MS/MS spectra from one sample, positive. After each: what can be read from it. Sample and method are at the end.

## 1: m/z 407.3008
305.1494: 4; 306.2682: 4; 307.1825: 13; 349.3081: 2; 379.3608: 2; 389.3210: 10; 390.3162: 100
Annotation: Tentative composition C22H39N4O3+. This scan alone may not settle the call. Much of the strong signal is not assigned to this ion. Observed at 9.3 min.

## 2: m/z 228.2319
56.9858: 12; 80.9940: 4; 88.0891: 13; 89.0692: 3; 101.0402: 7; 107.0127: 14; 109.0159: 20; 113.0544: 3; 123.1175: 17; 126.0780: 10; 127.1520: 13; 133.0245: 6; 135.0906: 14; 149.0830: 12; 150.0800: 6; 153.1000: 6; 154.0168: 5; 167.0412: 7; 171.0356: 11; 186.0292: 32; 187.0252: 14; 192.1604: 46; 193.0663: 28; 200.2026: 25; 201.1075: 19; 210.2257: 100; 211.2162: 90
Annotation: Tentative composition C14H30NO+. Much of the strong signal is not assigned to this ion. Observed at 9.3 min.

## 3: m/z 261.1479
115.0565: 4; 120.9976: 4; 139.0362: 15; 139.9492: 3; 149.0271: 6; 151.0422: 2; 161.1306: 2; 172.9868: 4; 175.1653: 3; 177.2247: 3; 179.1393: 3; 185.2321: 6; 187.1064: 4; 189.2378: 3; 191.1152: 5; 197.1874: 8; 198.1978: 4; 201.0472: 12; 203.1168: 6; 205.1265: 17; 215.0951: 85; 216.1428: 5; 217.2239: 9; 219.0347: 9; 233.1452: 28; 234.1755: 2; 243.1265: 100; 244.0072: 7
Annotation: Ion formula C16H21O3+; adduct and structure open. This scan alone may not settle the call. Much of the strong signal is not assigned to this ion. Observed at 9.5 min.

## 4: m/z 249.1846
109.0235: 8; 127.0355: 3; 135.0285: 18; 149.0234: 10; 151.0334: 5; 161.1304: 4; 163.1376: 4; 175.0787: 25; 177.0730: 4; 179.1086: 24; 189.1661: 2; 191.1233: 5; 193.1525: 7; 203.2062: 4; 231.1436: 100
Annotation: Tentative composition C16H25O2+. This ion alone may not settle the call. Much of the strong signal is not assigned to this ion. Observed at 9.6 min.

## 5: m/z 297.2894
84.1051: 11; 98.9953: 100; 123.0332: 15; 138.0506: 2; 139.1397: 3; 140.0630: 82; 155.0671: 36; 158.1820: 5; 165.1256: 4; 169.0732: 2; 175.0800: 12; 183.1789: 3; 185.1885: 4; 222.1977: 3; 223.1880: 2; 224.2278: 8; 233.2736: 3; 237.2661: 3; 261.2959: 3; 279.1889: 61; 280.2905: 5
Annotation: Ion formula C18H37N2O+; adduct and structure open. This scan alone may not settle the call. Much of the strong signal is not assigned to this ion. Observed at 9.6 min.

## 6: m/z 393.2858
90.9885: 2; 128.9537: 5; 142.0105: 2; 149.0583: 3; 165.2046: 2; 308.1956: 12 C16H26N3O3+ loss of C5H11N; 309.1996: 49; 375.2468: 25; 376.2590: 100 C21H34N3O3+ loss of NH3
Annotation: Tentative composition C21H37N4O3+. Confidence 0.60. Observed at 9.7 min.
Possible structures for C21H33N3O3 [M+NH4]+ (probability): CC(C)(C)C(=O)Nc1cc(NC(=O)C(C)(C)C)cc(NC(=O)C(C)(C)C)c1: 0.35; N-[3,5-bis(3-methylbutanoylamino)phenyl]-3-methylbutanamide, CC(C)CC(=O)Nc1cc(NC(=O)CC(C)C)cc(NC(=O)CC(C)C)c1: 0.18; other: 0.47

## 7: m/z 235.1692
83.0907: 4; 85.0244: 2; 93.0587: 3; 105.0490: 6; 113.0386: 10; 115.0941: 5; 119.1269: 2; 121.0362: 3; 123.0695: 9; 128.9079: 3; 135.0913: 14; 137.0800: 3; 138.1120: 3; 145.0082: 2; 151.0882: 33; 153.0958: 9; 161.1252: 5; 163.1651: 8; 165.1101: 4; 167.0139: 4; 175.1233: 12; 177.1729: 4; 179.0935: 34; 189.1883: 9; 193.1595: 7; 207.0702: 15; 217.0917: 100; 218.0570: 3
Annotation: Tentative composition C15H23O2+. This scan alone may not settle the call. Much of the strong signal is not assigned to this ion. Observed at 9.7 min.

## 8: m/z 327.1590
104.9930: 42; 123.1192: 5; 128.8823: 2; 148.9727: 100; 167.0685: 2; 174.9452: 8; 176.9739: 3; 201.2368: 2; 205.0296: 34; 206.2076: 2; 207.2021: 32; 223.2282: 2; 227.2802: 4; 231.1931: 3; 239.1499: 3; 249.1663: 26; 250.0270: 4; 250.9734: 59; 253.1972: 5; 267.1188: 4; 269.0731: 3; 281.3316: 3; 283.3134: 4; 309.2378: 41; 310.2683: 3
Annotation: Ion formula C20H23O4+; adduct and structure open. This scan alone may not settle the call. Much of the strong signal is not assigned to this ion. Observed at 9.8 min.

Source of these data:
Organism: Homo sapiens
MS platform: LTQ Orbitrap Velos
Study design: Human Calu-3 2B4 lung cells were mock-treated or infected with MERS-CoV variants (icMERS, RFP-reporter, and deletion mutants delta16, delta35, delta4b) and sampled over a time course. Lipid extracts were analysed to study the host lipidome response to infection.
Method: lipidomics, positive mode
Material: Calu-3 2B4 cells
Treatment: mock infection
Time: 0 hours
Project: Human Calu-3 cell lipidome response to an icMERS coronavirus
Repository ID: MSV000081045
